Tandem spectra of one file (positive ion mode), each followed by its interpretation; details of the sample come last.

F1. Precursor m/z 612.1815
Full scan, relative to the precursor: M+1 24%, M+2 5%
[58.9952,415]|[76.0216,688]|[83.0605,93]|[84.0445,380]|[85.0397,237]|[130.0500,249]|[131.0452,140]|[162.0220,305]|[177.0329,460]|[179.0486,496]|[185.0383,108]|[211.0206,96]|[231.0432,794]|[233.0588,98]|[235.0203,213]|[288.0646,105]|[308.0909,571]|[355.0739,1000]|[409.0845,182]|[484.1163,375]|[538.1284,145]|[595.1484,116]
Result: Small ions: 130.0500 C5H8NO3+, 85.0397 C3H5N2O+, 84.0445 C4H6NO+, 83.0605 C4H7N2+. Possible markers: 84.0445 (glutamate or glutamine fragment). Candidate ion formulas, none certain: C21H34N5O14S+ 0.10. RT = 17.2 min CE 53.

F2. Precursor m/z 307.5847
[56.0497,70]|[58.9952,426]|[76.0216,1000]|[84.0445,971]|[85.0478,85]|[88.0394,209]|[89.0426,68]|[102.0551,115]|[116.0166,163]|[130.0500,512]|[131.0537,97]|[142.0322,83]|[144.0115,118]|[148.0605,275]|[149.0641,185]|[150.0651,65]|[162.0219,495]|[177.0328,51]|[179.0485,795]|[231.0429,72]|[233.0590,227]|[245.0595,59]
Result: Small ions: 102.0551 C4H8NO2+, 88.0394 C3H6NO2+, 84.0445 C4H6NO+, 56.0497 C3H6N+. Possible markers: 84.0445 (glutamate or glutamine fragment). The spectrum may be mixed. RT = 17.2 min CE 53.

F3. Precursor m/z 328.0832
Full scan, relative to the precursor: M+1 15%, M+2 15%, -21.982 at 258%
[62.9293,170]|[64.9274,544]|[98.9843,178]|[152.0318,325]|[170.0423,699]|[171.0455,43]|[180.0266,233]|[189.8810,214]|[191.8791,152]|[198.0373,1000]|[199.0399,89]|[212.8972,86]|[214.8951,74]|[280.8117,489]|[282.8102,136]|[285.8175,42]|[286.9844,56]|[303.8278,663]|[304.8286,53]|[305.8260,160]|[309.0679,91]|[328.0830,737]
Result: The ion is C11H16N2NaO8+. The selected precursor is its M+1 isotope peak. RT = 17.2 min CE 53.

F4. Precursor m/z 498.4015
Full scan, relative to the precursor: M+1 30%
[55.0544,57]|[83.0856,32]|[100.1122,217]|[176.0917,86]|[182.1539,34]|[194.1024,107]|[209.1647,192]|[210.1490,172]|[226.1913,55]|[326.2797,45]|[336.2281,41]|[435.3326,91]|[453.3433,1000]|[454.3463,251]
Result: Precursor loses C2H7N to 453.3433. Small ions: 100.1122 C6H14N+, 55.0544 C4H7+. RT = 17.2 min CE 53.

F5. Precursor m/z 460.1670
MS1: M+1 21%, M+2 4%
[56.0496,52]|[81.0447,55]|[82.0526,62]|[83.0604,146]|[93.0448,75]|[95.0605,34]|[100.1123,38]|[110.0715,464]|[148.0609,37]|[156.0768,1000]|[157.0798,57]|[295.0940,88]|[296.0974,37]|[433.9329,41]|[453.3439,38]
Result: Small ions: 156.0768 C6H10N3O2+, 110.0715 C5H8N3+, 93.0448 C5H5N2+, 83.0604 C4H7N2+, 81.0447 C4H5N2+, 56.0496 C3H6N+. Possible markers: 110.0715 (histidine immonium). Candidate ion formulas, none certain: C17H26N5O10+ 0.24. RT = 17.2 min CE 53.

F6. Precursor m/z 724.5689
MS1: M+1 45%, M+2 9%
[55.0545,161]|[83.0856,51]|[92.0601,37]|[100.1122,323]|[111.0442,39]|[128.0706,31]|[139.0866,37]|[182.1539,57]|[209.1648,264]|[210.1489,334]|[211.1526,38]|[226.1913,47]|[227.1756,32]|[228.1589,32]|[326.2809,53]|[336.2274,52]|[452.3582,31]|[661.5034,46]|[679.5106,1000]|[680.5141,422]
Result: Precursor loses C2H7N to 679.5106. Small ions: 100.1122 C6H14N+, 83.0856 C6H11+, 55.0545 C4H7+. RT = 17.2 min CE 53.

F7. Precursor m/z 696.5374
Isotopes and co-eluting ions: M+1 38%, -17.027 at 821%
[55.0545,151] [C4H7+]|[83.0857,42] [C6H11+]|[92.0584,34]|[100.1122,323] [C6H14N+]|[111.0442,35]|[182.1538,50] [C11H20NO+]|[209.1649,240] [C12H21N2O+]|[210.1490,303] [C12H20NO2+]|[211.1521,30]|[226.1913,41] [C12H24N3O+]|[326.2794,57]|[336.2276,53] [C18H30N3O3+]|[390.9876,39]|[661.5038,35]|[679.5107,1000] [C36H67N6O6+ (NH3 lost)]|[680.5140,400]
Result: [M+NH4]+ of C36H66N6O6; a weak lead is O=C1CCCCC(=O)NCCCCCCNC(=O)CCCCC(=O)NCCCCCCNC(=O)CCCCC(=O)NCCCCCCN1 or something close to it. Estimated probability 0.51. RT = 17.2 min CE 53.
Structure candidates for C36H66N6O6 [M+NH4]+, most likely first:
O=C1CCCCC(=O)NCCCCCCNC(=O)CCCCC(=O)NCCCCCCNC(=O)CCCCC(=O)NCCCCCCN1 36%
none of these 64%

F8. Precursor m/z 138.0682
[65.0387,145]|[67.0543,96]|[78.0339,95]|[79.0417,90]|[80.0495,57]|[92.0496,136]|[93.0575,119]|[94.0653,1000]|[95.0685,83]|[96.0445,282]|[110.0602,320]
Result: Small ions: 110.0602 C6H8NO+, 96.0445 C5H6NO+, 94.0653 C6H8N+, 92.0496 C6H6N+, 80.0495 C5H6N+, 78.0339 C5H4N+, 67.0543 C5H7+, 65.0387 C5H5+. The spectrum may be mixed. RT = 17.3 min CE 53.

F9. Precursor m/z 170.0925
[56.0497,76] [C3H6N+]|[57.0575,62]|[68.0497,47] [C4H6N+]|[72.0445,69] [C3H6NO+ (C4H6N2O lost)]|[72.0808,37]|[81.0448,96] [C4H5N2+ (C3H7NO2 lost)]|[83.0605,158] [C4H7N2+ (C3H5NO2 lost)]|[84.0444,50] [C4H6NO+ (C3H6N2O lost)]|[84.0809,45] [C5H10N+ (C2H2N2O2 lost)]|[89.0710,59] [C3H9N2O+ (C4H3NO lost)]|[95.0605,36]|[96.0684,126]|[97.0764,53] [C5H9N2+ (C2H3NO2 lost)]|[108.0809,48]|[109.0762,168] [C6H9N2+ (CH3NO2 lost)]|[111.0917,50] [C6H11N2+ (CHNO2 lost)]|[124.0870,1000] [C6H10N3+ (CH2O2 lost)]|[125.0908,64]|[125.1074,430]|[126.0915,45]|[130.0496,49]|[170.0924,338] [precursor]
Result: [M+H]+ of C7H11N3O2; best candidate, uncertain: 1-Methyl-L-histidine, Cn1cnc(CC(N)C(=O)O)c1. The call may need more than this one scan. Estimated probability 0.62. RT = 17.3 min CE 53.
Structure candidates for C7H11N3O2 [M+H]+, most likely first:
1-Methyl-L-histidine, Cn1cnc(CC(N)C(=O)O)c1 62%
none of these 38%

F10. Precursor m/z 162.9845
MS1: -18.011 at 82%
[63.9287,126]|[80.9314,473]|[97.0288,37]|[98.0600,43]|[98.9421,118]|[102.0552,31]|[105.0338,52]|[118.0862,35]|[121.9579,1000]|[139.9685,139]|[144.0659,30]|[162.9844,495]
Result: Reads as inorganic or metal-containing ion. Estimated probability 0.80. RT = 17.3 min CE 53.

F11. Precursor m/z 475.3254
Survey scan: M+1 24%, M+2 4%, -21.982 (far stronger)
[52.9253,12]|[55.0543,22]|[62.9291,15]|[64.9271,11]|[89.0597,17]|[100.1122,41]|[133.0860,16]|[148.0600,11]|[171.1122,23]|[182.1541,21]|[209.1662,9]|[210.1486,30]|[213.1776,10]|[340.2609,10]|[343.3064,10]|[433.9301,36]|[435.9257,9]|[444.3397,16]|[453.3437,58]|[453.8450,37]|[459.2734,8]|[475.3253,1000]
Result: Small ions: 133.0860 C6H13O3+, 100.1122 C6H14N+, 89.0597 C4H9O2+, 55.0543 C4H7+. Possible markers: 133.0860 (polyethylene glycol unit), 89.0597 (polyethylene glycol unit). RT = 17.3 min CE 53.

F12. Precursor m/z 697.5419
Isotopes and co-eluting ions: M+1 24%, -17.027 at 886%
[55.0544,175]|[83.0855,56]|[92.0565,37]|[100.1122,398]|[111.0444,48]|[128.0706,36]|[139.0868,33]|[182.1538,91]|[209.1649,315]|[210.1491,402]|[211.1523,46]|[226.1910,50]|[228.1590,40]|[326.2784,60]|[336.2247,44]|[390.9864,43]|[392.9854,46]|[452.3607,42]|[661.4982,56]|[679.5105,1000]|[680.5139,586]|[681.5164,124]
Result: Small ions: 100.1122 C6H14N+, 83.0855 C6H11+, 55.0544 C4H7+. RT = 17.3 min CE 53.

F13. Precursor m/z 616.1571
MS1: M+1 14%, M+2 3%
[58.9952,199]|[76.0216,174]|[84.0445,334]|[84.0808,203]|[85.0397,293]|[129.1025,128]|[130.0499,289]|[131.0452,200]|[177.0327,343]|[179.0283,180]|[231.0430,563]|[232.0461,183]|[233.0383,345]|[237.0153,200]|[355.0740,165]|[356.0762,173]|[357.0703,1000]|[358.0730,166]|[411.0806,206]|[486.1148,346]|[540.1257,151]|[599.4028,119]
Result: Small ions: 130.0499 C5H8NO3+, 129.1025 C6H13N2O+, 85.0397 C3H5N2O+, 84.0808 C5H10N+, 84.0445 C4H6NO+. Possible markers: 84.0808 (lysine or pipecolate immonium), 84.0445 (glutamate or glutamine fragment). RT = 17.3 min CE 53.

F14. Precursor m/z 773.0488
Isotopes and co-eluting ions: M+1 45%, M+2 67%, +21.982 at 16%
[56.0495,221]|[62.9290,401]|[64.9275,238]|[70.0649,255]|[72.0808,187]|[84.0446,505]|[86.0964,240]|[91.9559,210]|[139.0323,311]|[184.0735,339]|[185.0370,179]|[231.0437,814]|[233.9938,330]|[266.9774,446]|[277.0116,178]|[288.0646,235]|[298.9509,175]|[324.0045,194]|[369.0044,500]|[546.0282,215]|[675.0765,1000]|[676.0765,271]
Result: Small ions: 86.0964 C5H12N+, 84.0446 C4H6NO+, 72.0808 C4H10N+, 70.0649 C4H8N+, 56.0495 C3H6N+. Possible markers: 84.0446 (glutamate or glutamine fragment), 70.0649 (proline immonium). RT = 17.4 min CE 53.

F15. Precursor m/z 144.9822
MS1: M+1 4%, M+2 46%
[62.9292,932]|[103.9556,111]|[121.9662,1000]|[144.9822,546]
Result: Reads as inorganic or metal-containing ion. Estimated probability 0.80. RT = 17.4 min CE 53.

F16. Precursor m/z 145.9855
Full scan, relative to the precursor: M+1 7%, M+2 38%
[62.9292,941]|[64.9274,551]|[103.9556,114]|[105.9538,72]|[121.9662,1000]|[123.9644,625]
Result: Reads as inorganic or metal-containing ion. Estimated probability 0.80. RT = 17.4 min CE 53.

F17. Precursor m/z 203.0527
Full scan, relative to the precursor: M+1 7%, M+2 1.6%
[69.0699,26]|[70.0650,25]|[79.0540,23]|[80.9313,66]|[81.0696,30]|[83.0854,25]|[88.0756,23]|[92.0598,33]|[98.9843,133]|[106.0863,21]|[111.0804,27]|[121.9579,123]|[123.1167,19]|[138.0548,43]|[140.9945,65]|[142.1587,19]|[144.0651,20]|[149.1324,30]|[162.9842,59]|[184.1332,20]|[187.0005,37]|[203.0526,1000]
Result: Small ions: 138.0548 C7H8NO2+, 79.0540 C6H7+. RT = 17.4 min CE 53.

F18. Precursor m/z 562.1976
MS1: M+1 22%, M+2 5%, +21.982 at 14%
[60.0446,283] [C2H6NO+]|[61.0285,203] [C2H5O2+]|[62.9293,223]|[73.0284,111] [C3H5O2+]|[85.0283,293] [C4H5O2+]|[88.0391,82] [C3H6NO2+]|[91.0392,194] [C3H7O3+]|[97.0285,248] [C5H5O2+]|[106.0501,1000] [C3H8NO3+]|[127.0390,135] [C6H7O3+]|[145.0495,119] [C6H9O4+]|[148.0605,95] [C5H10NO4+]|[163.0602,151] [C6H11O5+]|[202.0714,94] [C8H12NO5+]|[212.0955,157]|[238.0913,477]|[400.1425,96]|[431.9334,94]|[493.8570,106]|[511.8659,86]|[534.8843,259]|[536.8812,155]
Result: Best ion formula, uncertain: C20H36NO17+. Estimated probability 0.89. RT = 17.4 min CE 53.
Structure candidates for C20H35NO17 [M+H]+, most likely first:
NC(COC1OCC(OC2OC(CO)C(O)C(OC3OC(CO)C(O)C(O)C3O)C2O)C(O)C1O)C(=O)O 15%
none of these 85%

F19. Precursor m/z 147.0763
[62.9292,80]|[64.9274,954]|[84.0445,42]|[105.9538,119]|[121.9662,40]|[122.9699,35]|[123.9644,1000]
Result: Best ion formula, uncertain: C5H11N2O3+. The call may need more than this one scan. Some main peaks are unassigned, so the spectrum may be mixed. The spectrum may be mixed. RT = 17.4 min CE 53.

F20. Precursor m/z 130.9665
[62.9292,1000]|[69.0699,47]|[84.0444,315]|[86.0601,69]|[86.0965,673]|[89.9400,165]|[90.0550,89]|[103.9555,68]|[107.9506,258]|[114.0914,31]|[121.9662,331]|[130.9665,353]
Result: Probably not a sample metabolite as such: copper adduct ion, CuC3H4N2+. Estimated probability 0.96. RT = 17.4 min CE 53.

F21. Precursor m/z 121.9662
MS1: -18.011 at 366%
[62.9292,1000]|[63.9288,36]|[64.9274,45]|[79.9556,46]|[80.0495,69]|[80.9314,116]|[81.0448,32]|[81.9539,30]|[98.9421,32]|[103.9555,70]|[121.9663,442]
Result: Reads as inorganic or metal-containing ion. Estimated probability 0.80. RT = 17.4 min CE 53.

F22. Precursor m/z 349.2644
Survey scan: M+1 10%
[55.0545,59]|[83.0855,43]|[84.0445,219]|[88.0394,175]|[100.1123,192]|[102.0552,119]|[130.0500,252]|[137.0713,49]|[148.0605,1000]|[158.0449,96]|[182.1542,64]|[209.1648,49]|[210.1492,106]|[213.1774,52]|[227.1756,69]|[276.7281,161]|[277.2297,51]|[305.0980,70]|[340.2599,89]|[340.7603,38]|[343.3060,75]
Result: Small ions: 148.0605 C5H10NO4+, 130.0500 C5H8NO3+, 102.0552 C4H8NO2+, 100.1123 C6H14N+, 88.0394 C3H6NO2+, 84.0445 C4H6NO+, 55.0545 C4H7+. Possible markers: 84.0445 (glutamate or glutamine fragment). RT = 17.5 min CE 53.

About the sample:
MS platform: Thermo Q Exactive Orbitrap
This injection: method: MS/MS positive mode; run type: pooled QC; chromatography: HILIC; SeQuant ZIC-pHILIC (150 x 4.2 mm, 5 um); material: Cultured cells
Dataset: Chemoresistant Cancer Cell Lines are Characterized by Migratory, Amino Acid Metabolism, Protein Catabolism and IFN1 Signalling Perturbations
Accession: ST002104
